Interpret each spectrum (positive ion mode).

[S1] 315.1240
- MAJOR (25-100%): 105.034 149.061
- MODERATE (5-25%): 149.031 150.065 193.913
[M+H]+ of C18H18O5; probably Diethylene glycol dibenzoate, O=C(OCCOCCOC(=O)c1ccccc1)c1ccccc1 or a near isomer. tR 10.0 min.
Candidates for C18H18O5 [M+H]+, with the chance of each: 0.42 Diethylene glycol dibenzoate, O=C(OCCOCCOC(=O)c1ccccc1)c1ccccc1; 0.58 something else

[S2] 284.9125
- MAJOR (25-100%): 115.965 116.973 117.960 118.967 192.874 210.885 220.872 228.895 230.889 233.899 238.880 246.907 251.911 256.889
Likely inorganic or metal-containing ion. tR 10.4 min.

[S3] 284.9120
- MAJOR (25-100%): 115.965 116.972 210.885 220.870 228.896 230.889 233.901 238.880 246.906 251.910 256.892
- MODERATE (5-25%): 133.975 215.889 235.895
Likely inorganic or metal-containing ion. tR 10.9 min.

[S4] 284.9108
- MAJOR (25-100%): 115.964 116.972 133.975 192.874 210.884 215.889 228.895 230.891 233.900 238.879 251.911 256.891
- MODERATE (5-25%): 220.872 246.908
Likely inorganic or metal-containing ion. tR 11.4 min.

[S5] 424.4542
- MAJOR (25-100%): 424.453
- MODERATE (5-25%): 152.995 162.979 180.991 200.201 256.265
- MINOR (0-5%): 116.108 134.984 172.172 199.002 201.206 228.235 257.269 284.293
Ion formula C28H58NO+; adduct and structure open. A better scan would help confirm this. tR 10.9 min.

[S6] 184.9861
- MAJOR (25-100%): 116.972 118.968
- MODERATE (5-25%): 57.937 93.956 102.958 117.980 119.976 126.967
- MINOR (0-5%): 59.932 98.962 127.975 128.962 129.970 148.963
Likely inorganic or metal-containing ion. tR 11.1 min.

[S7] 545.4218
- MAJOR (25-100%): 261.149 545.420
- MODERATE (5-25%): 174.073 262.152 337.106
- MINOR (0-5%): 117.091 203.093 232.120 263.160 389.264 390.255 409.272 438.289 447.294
C32H58NaO5+; most likely C32H58O5 as [M+Na]+. No structure assigned. tR 9.9 min.
Candidates for C32H58O5 [M+Na]+, with the chance of each: 0.04 CCCCCCCCCCCCCCCCCC(=O)OC1CCC(C)C23OC(C)C(CC(O)C12C)C3O (in silico); 0.03 CCCCCCCCCCCCCCCCCC(=O)OC1CCC(O)C2CC(=O)OC(C)CCCCC12 (in silico); 0.03 CCCCCCCCCCCCCCCCCOC1OC2OC3(C)CCC4C(C)CCC(C1C)C24OO3 (in silico); 0.90 something else

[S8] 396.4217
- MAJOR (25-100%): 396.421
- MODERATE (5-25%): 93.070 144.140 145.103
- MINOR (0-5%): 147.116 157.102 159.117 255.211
Ion formula C26H54NO+; adduct and structure open. A better scan would help confirm this. tR 10.4 min.

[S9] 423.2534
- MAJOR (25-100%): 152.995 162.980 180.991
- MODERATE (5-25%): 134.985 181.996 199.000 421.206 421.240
[M+H]+ of C20H39O7P; best candidate, uncertain: dibutyl 2-dibutoxyphosphorylbutanedioate, CCCCOC(=O)CC(C(=O)OCCCC)P(=O)(OCCCC)OCCCC. A better scan would help confirm this. tR 10.6 min.
Candidates for C20H39O7P [M+H]+, with the chance of each: 0.54 dibutyl 2-dibutoxyphosphorylbutanedioate, CCCCOC(=O)CC(C(=O)OCCCC)P(=O)(OCCCC)OCCCC; 0.46 something else

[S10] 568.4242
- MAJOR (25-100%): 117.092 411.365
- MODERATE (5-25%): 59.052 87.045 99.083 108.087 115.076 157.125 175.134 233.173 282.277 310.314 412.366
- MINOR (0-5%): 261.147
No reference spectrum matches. No confident formula. Fragments with one fitting formula: 99.083 C6H11O+, 87.045 C4H7O2+. tR 10.3 min.

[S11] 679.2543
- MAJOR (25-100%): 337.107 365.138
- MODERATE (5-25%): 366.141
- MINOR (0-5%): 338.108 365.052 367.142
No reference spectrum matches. Candidate ion formulas, none certain: C40H39O10+ (100% of fragment height). tR 10.8 min.

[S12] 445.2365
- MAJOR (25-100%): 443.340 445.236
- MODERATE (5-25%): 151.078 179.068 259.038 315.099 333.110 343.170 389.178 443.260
Best ion formula, uncertain: C20H39NaO7P+. A better scan would help confirm this. tR 9.9 min.

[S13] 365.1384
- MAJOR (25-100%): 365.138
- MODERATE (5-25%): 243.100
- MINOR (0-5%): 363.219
Best ion formula, uncertain: C20H22NaO5+. A better scan would help confirm this. tR 10.2 min.

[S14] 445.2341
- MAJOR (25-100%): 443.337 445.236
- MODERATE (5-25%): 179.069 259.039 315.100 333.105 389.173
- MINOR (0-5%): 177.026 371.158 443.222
Best ion formula, uncertain: C20H39NaO7P+. tR 10.9 min.

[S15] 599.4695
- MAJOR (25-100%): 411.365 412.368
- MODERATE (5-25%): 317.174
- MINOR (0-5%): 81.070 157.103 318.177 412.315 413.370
C38H63O5+; most likely C38H62O5 as [M+H]+. No structure assigned. tR 10.2 min.
Candidates for C38H62O5 [M+H]+, with the chance of each: 0.15 CCC(CCC(C)C1CCC2C3C(=O)C=C4CC(OC(=O)CCCCCCCC(=O)O)CCC4(C)C3CCC12C)C(C)C (in silico); 0.85 something else

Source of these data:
Organism: Homo sapiens
Acquired on: maXis
Preparation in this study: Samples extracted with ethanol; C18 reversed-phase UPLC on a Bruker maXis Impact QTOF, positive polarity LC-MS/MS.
Method: C18 RP-UPLC maXis Impact positive mode
Material: oral cavity swab
Clinical group: healthy late preterm infant
Repository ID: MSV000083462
